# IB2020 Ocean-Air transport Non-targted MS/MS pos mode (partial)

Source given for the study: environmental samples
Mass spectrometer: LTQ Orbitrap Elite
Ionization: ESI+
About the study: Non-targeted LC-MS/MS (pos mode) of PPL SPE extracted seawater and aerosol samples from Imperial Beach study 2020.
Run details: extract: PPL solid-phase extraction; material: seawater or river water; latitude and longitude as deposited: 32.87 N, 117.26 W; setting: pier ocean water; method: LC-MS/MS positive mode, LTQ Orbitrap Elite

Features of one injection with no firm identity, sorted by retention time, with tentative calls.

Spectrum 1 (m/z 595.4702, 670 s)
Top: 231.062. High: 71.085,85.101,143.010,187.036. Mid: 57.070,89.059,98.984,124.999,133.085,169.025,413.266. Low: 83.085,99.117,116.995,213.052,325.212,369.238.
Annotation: Low-mass fragments fit 133.085 C6H13O3+, 89.059 C4H9O2+, 85.101 C6H13+, 71.085 C5H11+, 57.070 C4H9+. Candidate ion formulas, none certain: C32H68O7P+ (score 0.47, explains 97%). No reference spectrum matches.

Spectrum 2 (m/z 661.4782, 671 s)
Top: 661.476 [precursor]. High: 355.281 [C19H40NaO4+]. Mid: 235.034 [C6H13NaO6P+],311.254 [C17H36NaO3+],385.292 [C20H42NaO5+],391.220 [C17H37NaO6P+],413.322 [C22H46NaO5+],435.247 [C19H41NaO7P+],465.258 [C20H43NaO8P+],479.273 [C21H45NaO8P+],493.289 [C22H47NaO8P+]. Low: 146.981 [C2H5NaO4P+],191.007 [C4H9NaO5P+],279.060 [C8H17NaO7P+],323.255,373.212,399.306 [C21H44NaO5+],417.235 [C19H39NaO6P+].
Annotation: Ion C34H71NaO8P+, likely [M+Na]+ of C34H71O8P; structure open. Another ion of the same compound would help confirm this.

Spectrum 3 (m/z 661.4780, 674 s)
Top: 355.281 [C19H40NaO4+],661.476 [precursor]. Mid: 146.981 [C2H5NaO4P+],191.007 [C4H9NaO5P+],235.034 [C6H13NaO6P+],279.059 [C8H17NaO7P+],311.255 [C17H36NaO3+],385.291 [C20H42NaO5+],391.221 [C17H37NaO6P+],399.308 [C23H43O5+],413.322 [C22H46NaO5+],435.247 [C19H41NaO7P+],465.258 [C20H43NaO8P+],479.273 [C21H45NaO8P+],493.289 [C22H47NaO8P+]. Low: 323.255,356.285,417.236 [C19H39NaO6P+].
Annotation: Ion C34H71NaO8P+, likely [M+Na]+ of C34H71O8P; structure open. Another ion of the same compound would help confirm this.

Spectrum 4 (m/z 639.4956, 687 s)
Top: 89.059,133.085,187.036 [C4H12O6P+],275.088 [C8H20O8P+]. High: 57.069 [C4H9+],71.085 [C5H11+],85.101 [C6H13+],124.999 [C2H6O4P+],169.025 [C4H10O5P+],231.062 [C6H16O7P+]. Mid: 98.984 [H4O4P+],99.116 [C7H15+],107.069 [C4H11O3+],143.010 [C2H8O5P+],177.111,213.052 [C6H14O6P+],257.077 [C8H18O7P+],457.285.
Annotation: Ion C34H72O8P+, likely [M+H]+ of C34H71O8P; structure open. Likely class: Organic phosphoric acids and derivatives.
Candidates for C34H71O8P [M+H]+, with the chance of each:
0.30 bis[2-(2-tridecoxyethoxy)ethyl] hydrogen phosphate, CCCCCCCCCCCCCOCCOCCOP(=O)(O)OCCOCCOCCCCCCCCCCCCC
0.03 CCCCCCCCCCCCCCCCCCCCCCCCCCOCCOCCOCCOCCOP(=O)(O)O (in silico)
0.03 CCCCCCCCCCCCCOCCOCCOCCOCCOP(=O)(O)OCCCCCCCCCCCCC (in silico)
0.64 something else

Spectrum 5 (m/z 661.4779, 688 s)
Top: 661.475 [precursor]. High: 355.281 [C19H40NaO4+]. Mid: 235.034 [C6H13NaO6P+],279.059 [C8H17NaO7P+],311.255 [C17H36NaO3+],385.291 [C20H42NaO5+],391.219,399.307 [C21H44NaO5+],413.322 [C22H46NaO5+],435.246 [C19H41NaO7P+],465.255,479.273 [C21H45NaO8P+],493.288 [C22H47NaO8P+]. Low: 146.981 [C2H5NaO4P+],191.007 [C4H9NaO5P+],323.254 [C18H36NaO3+],373.210 [C17H35NaO5P+],417.235.
Annotation: Ion C34H71NaO8P+, likely [M+Na]+ of C34H71O8P; structure open. Another ion of the same compound would help confirm this.

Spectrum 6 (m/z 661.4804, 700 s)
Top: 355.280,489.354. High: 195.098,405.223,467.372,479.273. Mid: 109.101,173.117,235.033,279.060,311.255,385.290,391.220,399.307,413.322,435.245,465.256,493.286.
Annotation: Low-mass fragments fit 173.117 C9H17O3+, 109.101 C8H13+. Formula: undetermined. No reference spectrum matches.

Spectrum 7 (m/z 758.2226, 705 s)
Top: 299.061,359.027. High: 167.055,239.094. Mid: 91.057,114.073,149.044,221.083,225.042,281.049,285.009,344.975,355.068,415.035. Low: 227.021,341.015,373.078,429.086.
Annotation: Reads as siloxane background ion.

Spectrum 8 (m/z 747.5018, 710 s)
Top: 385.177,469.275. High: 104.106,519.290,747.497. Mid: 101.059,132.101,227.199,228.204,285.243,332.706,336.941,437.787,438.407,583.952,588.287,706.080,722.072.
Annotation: Low-mass fragments fit 132.101 C6H14NO2+, 104.106 C5H14NO+, 101.059 C5H9O2+. Formula: undetermined. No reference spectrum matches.
